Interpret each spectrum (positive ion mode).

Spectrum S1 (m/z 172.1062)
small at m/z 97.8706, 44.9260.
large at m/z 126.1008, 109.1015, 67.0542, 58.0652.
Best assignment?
Neutral losses: CH2O2 to 126.1008. The spectrum may be mixed. Elutes at 316 s. Collision energy 50.

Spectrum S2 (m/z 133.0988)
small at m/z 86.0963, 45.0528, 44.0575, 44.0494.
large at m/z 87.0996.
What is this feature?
No annotation. The spectrum may be mixed. Elutes at 316 s. Collision energy 50.

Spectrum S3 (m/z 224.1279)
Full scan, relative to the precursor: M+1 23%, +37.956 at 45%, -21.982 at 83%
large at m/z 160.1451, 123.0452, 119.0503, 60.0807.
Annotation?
Ion formula C12H18NO3+; adduct and structure open. A better scan would help confirm this. Elutes at 316 s. Collision energy 50.

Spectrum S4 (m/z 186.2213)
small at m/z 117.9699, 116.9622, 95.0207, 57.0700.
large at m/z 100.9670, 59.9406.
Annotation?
Best ion formula, uncertain: C12H28N+. A better scan would help confirm this. Much of the strong signal is not assigned to this ion. The spectrum may be mixed. Elutes at 316 s. Collision energy 50.

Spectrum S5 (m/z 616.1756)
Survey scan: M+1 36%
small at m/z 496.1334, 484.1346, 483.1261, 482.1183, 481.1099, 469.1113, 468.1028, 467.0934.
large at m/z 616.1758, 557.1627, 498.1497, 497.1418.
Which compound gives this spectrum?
Ranked ion formulas (unconfirmed): C24H36NNaO14P+ 0.36. Elutes at 316 s. Collision energy 50.

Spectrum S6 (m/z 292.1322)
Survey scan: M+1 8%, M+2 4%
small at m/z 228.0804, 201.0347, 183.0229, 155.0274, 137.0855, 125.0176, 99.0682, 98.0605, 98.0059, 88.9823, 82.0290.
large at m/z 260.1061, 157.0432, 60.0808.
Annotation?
Neutral losses: CH4O to 260.1061. Ranked ion formulas (unconfirmed): C11H22N3O4S+ 0.57. The first would be C11H21N3O4S as [M+H]+. Assuming C11H22N3O4S+: assigned ions: 260.1061 C10H18N3O3S+, 228.0804 C9H14N3O2S+, 157.0432 C6H9N2OS+, 155.0274 C6H7N2OS+, 125.0176 C5H5N2S+, 98.0605 C5H8NO+, 98.0059 C4H4NS+, 82.0290 C4H4NO+, 60.0808 C3H10N+. Elutes at 316 s. Collision energy 50.

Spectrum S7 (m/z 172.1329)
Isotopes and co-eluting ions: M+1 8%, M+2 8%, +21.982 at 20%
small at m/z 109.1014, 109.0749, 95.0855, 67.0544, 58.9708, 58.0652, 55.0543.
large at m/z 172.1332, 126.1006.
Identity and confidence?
Ion formula C9H18NO2+; adduct and structure open. Elutes at 316 s. Collision energy 50.

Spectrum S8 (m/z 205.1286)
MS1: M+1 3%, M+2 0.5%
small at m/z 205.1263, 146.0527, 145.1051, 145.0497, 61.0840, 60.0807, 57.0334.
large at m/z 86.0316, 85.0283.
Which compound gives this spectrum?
Unknown. Elutes at 317 s. Collision energy 50.

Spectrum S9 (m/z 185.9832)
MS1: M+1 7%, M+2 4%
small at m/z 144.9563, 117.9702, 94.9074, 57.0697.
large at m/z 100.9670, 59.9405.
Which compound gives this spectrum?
Reads as inorganic or metal-containing ion. Estimated probability 0.80. Elutes at 317 s. Collision energy 50.

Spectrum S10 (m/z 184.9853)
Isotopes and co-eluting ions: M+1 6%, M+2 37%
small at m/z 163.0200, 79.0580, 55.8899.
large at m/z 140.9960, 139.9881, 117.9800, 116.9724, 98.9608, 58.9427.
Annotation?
Reads as inorganic or metal-containing ion. Estimated probability 0.80. Elutes at 317 s. Collision energy 50.

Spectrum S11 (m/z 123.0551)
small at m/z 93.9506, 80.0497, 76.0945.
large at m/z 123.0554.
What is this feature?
Ion C6H7N2O+, likely [M+H]+ of C6H6N2O; structure open. Estimated probability 0.87. Elutes at 318 s. Collision energy 50.
Peak formulas, by exact mass: m/z 123.0554 C6H7N2O+ (precursor); m/z 80.0497 C5H6N+ (loss of HNCO)
Candidates for C6H6N2O [M+H]+, with the chance of each: Nicotinamide, NC(=O)c1cccnc1, p=43%; Isonicotinamide, NC(=O)c1ccncc1, p=9%; 4H-pyrrolo[1,2-e][1,2,5]oxadiazine, C1=NOc2cccn2C1, p=8%; not listed, p=40%

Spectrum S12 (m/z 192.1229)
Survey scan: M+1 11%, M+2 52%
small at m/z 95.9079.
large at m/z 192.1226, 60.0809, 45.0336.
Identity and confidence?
Best ion formula, uncertain: C8H18NO4+. Estimated probability 0.87. Elutes at 318 s. Collision energy 50.
Peak formulas, by exact mass: m/z 192.1226 C8H18NO4+ (precursor); m/z 60.0809 C3H10N+; m/z 45.0336 C2H5O+

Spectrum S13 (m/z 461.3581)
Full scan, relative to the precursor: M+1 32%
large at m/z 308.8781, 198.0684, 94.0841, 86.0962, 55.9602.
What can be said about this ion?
Ion formula C24H49N2O6+; adduct and structure open. A better scan would help confirm this. Elutes at 318 s. Collision energy 50.

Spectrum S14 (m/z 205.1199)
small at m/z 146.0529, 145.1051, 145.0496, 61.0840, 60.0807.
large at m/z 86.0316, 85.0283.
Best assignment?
No confident match or formula. The spectrum may be mixed. Elutes at 318 s. Collision energy 50.

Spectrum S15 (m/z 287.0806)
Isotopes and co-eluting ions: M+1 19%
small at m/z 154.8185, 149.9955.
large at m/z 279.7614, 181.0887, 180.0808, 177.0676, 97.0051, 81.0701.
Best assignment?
[M+H]+ of C9H20O6P2; best candidate, uncertain: CCC1(COP(C)(=O)OC)COP(C)(=O)OC1. A better scan would help confirm this. Estimated probability 0.66. Elutes at 318 s. Collision energy 50.
Peak formulas, by exact mass: m/z 177.0676 C7H14O3P+; m/z 97.0051 CH6O3P+; m/z 81.0701 C6H9+
Candidates for C9H20O6P2 [M+H]+, with the chance of each: CCC1(COP(C)(=O)OC)COP(C)(=O)OC1, p=66%; not listed, p=34%

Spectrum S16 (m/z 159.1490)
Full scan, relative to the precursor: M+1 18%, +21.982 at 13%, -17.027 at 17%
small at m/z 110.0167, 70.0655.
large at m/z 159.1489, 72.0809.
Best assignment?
Ion C8H19N2O+, likely [M+H]+ of C8H18N2O; structure open. Estimated probability 0.81. Elutes at 319 s. Collision energy 50.
Peak formulas, by exact mass: m/z 159.1489 C8H19N2O+ (precursor); m/z 72.0809 C4H10N+ (loss of C4H9NO); m/z 70.0655 C4H8N+ (loss of C4H11NO)
Candidates for C8H18N2O [M+H]+, with the chance of each: (3,4,5-trimethylmorpholin-2-yl)methanamine, CC1COC(CN)C(C)N1C, p=8%; N,N-dimethyl-2-pyrrolidin-3-yloxyethanamine, CN(C)CCOC1CCNC1, p=3%; not listed, p=89%

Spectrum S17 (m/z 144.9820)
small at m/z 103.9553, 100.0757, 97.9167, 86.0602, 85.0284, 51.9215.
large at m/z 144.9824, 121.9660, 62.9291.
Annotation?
Reads as inorganic or metal-containing ion. A better scan would help confirm this. Estimated probability 0.78. The spectrum may be mixed. Elutes at 319 s. Collision energy 50.

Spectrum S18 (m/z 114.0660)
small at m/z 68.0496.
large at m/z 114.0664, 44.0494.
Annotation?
Ion C4H8N3O+, likely [M+H]+ of C4H7N3O; structure open. Estimated probability 0.88. Elutes at 319 s. Collision energy 50.
Peak formulas, by exact mass: m/z 114.0664 C4H8N3O+ (precursor); m/z 44.0494 C2H6N+ (loss of C2H2N2O)
Candidates for C4H7N3O [M+H]+, with the chance of each: Creatinine, CN1CC(=O)NC1=N, p=41%; not listed, p=59%

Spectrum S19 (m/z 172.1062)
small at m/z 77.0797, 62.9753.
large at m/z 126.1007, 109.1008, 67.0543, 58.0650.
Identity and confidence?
Neutral losses: CH2O2 to 126.1007. The spectrum may be mixed. Elutes at 320 s. Collision energy 50.

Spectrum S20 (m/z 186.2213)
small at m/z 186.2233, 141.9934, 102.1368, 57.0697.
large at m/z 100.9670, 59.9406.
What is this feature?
Best ion formula, uncertain: C12H28N+. Much of the strong signal is not assigned to this ion. The spectrum may be mixed. Elutes at 320 s. Collision energy 50.

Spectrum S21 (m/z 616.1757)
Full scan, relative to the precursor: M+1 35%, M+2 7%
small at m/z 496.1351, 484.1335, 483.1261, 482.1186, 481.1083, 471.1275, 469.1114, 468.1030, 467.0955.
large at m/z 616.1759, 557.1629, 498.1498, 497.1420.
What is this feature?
Ranked ion formulas (unconfirmed): C24H36NNaO14P+ 0.31. Elutes at 321 s. Collision energy 50.

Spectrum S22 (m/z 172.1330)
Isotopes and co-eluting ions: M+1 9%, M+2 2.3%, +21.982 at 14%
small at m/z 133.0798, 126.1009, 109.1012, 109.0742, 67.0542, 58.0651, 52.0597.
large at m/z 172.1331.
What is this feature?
Ion formula C9H18NO2+; adduct and structure open. Estimated probability 1.00. Elutes at 321 s. Collision energy 50.
Peak formulas, by exact mass: m/z 172.1331 C9H18NO2+ (precursor); m/z 109.1012 C8H13+ (loss of CH5NO2); m/z 67.0542 C5H7+; m/z 58.0651 C3H8N+

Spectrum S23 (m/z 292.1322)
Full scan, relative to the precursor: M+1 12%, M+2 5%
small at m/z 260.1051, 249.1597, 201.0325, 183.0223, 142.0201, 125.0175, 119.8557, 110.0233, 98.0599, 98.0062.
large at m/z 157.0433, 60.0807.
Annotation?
Neutral losses: CH4O to 260.1051. Ranked ion formulas (unconfirmed): C11H22N3O4S+ 0.25. Elutes at 321 s. Collision energy 50.

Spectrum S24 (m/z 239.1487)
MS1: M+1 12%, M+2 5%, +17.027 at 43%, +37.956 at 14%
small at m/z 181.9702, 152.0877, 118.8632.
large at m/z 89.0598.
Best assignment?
[M+H]+ of C10H22O6; best candidate, uncertain: pentaethylene glycol, OCCOCCOCCOCCOCCO. Estimated probability 0.52. Elutes at 321 s. Collision energy 50.
Peak formulas, by exact mass: m/z 89.0598 C4H9O2+
Candidates for C10H22O6 [M+H]+, with the chance of each: pentaethylene glycol, OCCOCCOCCOCCOCCO, p=52%; not listed, p=48%

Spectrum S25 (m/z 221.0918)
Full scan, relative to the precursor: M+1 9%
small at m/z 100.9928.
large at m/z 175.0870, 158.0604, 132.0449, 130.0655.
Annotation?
[M+H]+ of C11H12N2O3; best candidate, uncertain: Oxindolylalanine, NC(CC1C(=O)Nc2ccccc21)C(=O)O. Estimated probability 0.63. Elutes at 321 s. Collision energy 50.
Peak formulas, by exact mass: m/z 175.0870 C10H11N2O+ (loss of CH2O2); m/z 158.0604 C10H8NO+ (loss of CH5NO2); m/z 132.0449 C8H6NO+ (loss of C3H7NO2); m/z 130.0655 C9H8N+ (loss of C2H5NO3)
Candidates for C11H12N2O3 [M+H]+, with the chance of each: Oxindolylalanine, NC(CC1C(=O)Nc2ccccc21)C(=O)O, p=63%; O=C(O)C1CC2c3ccccc3NOC2N1, p=4%; 2-(3-amino-2-oxo-3,4-dihydro-1H-quinolin-4-yl)acetic acid, NC1C(=O)Nc2ccccc2C1CC(=O)O, p=4%; O=C(O)C1CC2(O)c3ccccc3NC2N1, p=3%; not listed, p=26%

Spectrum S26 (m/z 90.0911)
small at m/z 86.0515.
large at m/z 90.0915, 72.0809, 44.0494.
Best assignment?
Ion C4H12NO+, likely [M+H]+ of C4H11NO; structure open. Estimated probability 0.86. The spectrum may be mixed. Elutes at 321 s. Collision energy 50.
Peak formulas, by exact mass: m/z 90.0915 C4H12NO+ (precursor); m/z 72.0809 C4H10N+ (loss of H2O); m/z 44.0494 C2H6N+ (loss of C2H6O)
Candidates for C4H11NO [M+H]+, with the chance of each: Dimethylethanolamine, CN(C)CCO, p=41%; 2-(ethylamino)ethanol, CCNCCO, p=9%; not listed, p=50%

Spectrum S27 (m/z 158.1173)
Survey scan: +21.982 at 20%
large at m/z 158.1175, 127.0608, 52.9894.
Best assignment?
Ion formula C8H16NO2+; adduct and structure open. A better scan would help confirm this. Elutes at 322 s. Collision energy 50.

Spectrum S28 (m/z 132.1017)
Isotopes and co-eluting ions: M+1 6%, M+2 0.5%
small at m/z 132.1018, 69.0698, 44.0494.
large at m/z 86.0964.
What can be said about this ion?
Likely Leucine, CC(C)CC(N)C(=O)O or a close isomer (C6H13NO2, [M+H]+). Likely class: Carboxylic acids and derivatives. Estimated probability 0.79. Elutes at 322 s. Collision energy 50.
Peak formulas, by exact mass: m/z 132.1018 C6H14NO2+ (precursor); m/z 86.0964 C5H12N+ (loss of CH2O2); m/z 69.0698 C5H9+ (loss of CH5NO2); m/z 44.0494 C2H6N+ (loss of C4H8O2)
Candidates for C6H13NO2 [M+H]+, with the chance of each: Leucine, CC(C)CC(N)C(=O)O, p=41%; not listed, p=59%

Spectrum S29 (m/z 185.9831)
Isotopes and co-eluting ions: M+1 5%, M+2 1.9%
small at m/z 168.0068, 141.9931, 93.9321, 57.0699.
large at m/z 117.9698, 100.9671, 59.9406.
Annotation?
Reads as inorganic or metal-containing ion. Estimated probability 0.80. Elutes at 322 s. Collision energy 50.

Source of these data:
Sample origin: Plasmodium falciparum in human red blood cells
MS platform: Thermo Orbitrap Exploris 240
Dose: 41 µM
Strain: PfD7-GFP
Time: 8 h
Material: red blood cells
Health: infected
Run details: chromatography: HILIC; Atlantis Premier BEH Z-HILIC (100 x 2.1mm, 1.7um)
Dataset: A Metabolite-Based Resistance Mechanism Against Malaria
